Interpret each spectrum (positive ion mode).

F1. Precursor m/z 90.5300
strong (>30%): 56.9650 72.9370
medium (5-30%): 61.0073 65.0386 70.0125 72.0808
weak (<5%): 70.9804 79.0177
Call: No formula scored well. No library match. Retention time: 42 s.

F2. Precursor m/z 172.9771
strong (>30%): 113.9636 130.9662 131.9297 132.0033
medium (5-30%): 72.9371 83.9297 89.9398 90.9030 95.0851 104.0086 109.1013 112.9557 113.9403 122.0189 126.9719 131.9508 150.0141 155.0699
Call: Likely inorganic or metal-containing ion. Retention time: 39 s.

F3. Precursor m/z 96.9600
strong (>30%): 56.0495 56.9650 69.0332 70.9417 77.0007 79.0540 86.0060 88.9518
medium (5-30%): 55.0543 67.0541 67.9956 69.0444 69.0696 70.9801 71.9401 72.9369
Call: No formula scored well. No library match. Retention time: 37 s.

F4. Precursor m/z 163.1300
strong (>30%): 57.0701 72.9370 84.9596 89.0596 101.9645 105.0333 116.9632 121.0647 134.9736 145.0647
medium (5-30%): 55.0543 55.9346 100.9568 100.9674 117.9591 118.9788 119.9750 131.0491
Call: Low-mass fragments fit 89.0596 C4H9O2+. Often a marker: 89.0596 (polyethylene glycol unit); isomers are possible. No formula scored well. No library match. Retention time: 37 s.

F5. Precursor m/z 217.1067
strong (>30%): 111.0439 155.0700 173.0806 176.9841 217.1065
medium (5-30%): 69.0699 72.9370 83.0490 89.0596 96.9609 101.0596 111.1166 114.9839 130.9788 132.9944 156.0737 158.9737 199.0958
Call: [M+H]+ of C10H16O5; a weak lead is Lactone G (AA-DEG), O=C1CCCCC(=O)OCCOCCO1 or something close to it. Retention time: 44 s.
Peaks: m/z 69.0699 C5H9+; m/z 83.0490 C5H7O+; m/z 89.0596 C4H9O2+; m/z 101.0596 C5H9O2+; m/z 111.0439 C6H7O2+; m/z 111.1166 C8H15+; m/z 155.0700 C8H11O3+ (loss of C2H6O2); m/z 173.0806 C8H13O4+ (loss of C2H4O); m/z 199.0958 C10H15O4+ (loss of H2O); m/z 217.1065 precursor
Possible structures (probability): Lactone G (AA-DEG), O=C1CCCCC(=O)OCCOCCO1 as [M+H]+: 0.41; bis(2-hydroxyethyl) hexanedioate, O=C(CCCCC(=O)OCCO)OCCO as [M+H-H2O]+: 0.05; other: 0.54

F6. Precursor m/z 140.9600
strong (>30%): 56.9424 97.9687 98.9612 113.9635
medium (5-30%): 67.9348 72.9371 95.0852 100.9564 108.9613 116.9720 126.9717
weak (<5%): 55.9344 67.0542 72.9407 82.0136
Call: Likely inorganic or metal-containing ion. Retention time: 44 s.

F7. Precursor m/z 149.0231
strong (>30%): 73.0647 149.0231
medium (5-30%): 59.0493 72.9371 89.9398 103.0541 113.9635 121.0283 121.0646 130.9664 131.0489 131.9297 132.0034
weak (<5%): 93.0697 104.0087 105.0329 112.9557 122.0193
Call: Tentative composition C8H5O3+. May be an in-source fragment. Retention time: 44 s.

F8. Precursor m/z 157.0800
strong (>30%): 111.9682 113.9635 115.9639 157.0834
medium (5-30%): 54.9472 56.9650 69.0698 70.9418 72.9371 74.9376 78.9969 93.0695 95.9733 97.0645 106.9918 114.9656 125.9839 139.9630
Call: Low-mass fragments fit 93.0695 C7H9+, 69.0698 C5H9+. No formula scored well. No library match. Retention time: 34 s.

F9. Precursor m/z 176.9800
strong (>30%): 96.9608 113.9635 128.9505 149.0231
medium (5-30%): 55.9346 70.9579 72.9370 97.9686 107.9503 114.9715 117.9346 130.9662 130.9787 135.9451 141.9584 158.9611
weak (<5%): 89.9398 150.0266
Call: Likely inorganic or metal-containing ion. Retention time: 37 s.

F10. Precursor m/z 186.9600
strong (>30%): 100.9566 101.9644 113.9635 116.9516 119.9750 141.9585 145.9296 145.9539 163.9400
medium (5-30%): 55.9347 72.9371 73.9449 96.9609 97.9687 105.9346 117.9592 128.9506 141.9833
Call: Likely inorganic or metal-containing ion. Retention time: 35 s.

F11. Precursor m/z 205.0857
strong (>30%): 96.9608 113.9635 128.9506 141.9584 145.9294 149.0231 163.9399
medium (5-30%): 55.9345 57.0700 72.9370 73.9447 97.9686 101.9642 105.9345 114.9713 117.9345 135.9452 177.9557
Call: Tentatively Monobutyl phthalate, CCCCOC(=O)c1ccccc1C(=O)O (C12H14O4, [M+H-H2O]+). Much of the strong signal is not assigned to this ion. Retention time: 45 s.

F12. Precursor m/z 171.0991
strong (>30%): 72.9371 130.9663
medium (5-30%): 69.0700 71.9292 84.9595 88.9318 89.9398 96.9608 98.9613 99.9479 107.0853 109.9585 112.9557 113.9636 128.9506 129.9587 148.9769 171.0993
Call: The ion is C7H16NaO3+. This ion alone may not settle the call. Much of the strong signal is not assigned to this ion. Retention time: 37 s.

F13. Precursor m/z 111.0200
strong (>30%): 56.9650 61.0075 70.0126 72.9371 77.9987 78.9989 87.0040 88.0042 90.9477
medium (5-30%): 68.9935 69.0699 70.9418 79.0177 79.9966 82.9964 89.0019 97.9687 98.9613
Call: No formula scored well. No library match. Retention time: 38 s.

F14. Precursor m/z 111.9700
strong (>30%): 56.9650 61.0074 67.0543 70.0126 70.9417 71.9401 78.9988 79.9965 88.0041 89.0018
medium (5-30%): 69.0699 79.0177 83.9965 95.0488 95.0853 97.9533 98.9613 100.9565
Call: No formula scored well. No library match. Retention time: 42 s.

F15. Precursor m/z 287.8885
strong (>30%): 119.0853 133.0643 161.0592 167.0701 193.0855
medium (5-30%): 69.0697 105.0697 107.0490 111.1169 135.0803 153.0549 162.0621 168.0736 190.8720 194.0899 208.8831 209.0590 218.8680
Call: Likely inorganic or metal-containing ion. A better scan would help confirm this. Retention time: 42 s.

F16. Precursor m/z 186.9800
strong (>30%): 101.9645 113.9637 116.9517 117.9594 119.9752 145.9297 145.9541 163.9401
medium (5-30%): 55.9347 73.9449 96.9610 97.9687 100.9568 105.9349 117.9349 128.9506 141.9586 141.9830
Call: Likely inorganic or metal-containing ion. Retention time: 36 s.

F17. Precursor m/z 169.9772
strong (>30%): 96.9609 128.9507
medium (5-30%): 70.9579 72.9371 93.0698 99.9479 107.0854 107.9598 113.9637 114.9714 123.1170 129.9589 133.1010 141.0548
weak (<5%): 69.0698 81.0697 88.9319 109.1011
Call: Reads as iron adduct ion (FeC4H6N2O2+). Retention time: 39 s.

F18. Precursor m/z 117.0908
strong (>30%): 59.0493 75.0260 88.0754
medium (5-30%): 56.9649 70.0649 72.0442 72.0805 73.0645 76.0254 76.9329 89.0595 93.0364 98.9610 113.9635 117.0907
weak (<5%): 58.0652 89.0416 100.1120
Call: Mass differences fit C2H4 to 89.0595. Low-mass fragments fit 89.0595 C4H9O2+, 88.0754 C4H10NO+, 73.0645 C4H9O+, 72.0805 C4H10N+, 72.0442 C3H6NO+, 70.0649 C4H8N+, 59.0493 C3H7O+. Often a marker: 89.0595 (polyethylene glycol unit); isomers are possible. No formula scored well. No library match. Retention time: 45 s.

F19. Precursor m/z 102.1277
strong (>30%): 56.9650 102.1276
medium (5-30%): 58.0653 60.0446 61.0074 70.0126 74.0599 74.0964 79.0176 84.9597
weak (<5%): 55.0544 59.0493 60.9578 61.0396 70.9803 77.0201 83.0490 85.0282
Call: The ion is C6H16N+. Retention time: 39 s.

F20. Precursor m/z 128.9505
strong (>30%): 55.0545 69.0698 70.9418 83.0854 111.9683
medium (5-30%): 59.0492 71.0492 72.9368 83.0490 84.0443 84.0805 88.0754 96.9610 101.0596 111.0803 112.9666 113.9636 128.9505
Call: No formula scored well. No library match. Retention time: 45 s.

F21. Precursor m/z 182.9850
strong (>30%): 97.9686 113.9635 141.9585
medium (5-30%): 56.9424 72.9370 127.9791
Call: Likely inorganic or metal-containing ion. Retention time: 43 s.

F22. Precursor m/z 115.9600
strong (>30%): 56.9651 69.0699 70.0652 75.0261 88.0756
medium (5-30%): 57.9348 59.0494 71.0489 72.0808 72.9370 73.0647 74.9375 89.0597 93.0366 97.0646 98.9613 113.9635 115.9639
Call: No formula scored well. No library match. Retention time: 42 s.

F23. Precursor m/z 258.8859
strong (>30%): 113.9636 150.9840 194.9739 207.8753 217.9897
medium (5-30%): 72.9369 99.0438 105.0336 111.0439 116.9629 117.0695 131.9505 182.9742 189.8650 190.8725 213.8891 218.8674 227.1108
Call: Likely inorganic or metal-containing ion. Retention time: 33 s.

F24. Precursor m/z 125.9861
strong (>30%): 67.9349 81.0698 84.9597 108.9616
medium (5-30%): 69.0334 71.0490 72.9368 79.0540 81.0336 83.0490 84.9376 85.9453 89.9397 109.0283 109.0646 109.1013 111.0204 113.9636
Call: No formula scored well. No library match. Retention time: 44 s.

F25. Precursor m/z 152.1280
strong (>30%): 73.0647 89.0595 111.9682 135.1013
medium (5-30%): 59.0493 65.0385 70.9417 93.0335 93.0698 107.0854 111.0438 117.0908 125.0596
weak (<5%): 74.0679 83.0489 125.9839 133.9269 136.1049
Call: [M+NH4]+ of C6H14O3; a weak lead is 2-(2-Ethoxyethoxy)ethanol, CCOCCOCCO or something close to it. Likely class: Organooxygen compounds. Retention time: 35 s.
Peaks: m/z 59.0493 C3H7O+ (loss of C3H11NO2); m/z 65.0385 C5H5+ (loss of CH13NO3); m/z 73.0647 C4H9O+ (loss of C2H9NO2); m/z 89.0595 C4H9O2+ (loss of C2H9NO); m/z 117.0908 C6H13O2+ (loss of H2O + NH3); m/z 135.1013 C6H15O3+ (loss of NH3)
Possible structures for C6H14O3 [M+NH4]+ (probability): 2-(2-Ethoxyethoxy)ethanol, CCOCCOCCO: 0.38; other: 0.62

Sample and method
Listed for the study as a whole: Bacteria, Fungi
MS platform: Q Exactive Plus
Sample metadata: material: wood shavings extract; method: reverse phase LC-MS/MS, Q Exactive Plus
Study: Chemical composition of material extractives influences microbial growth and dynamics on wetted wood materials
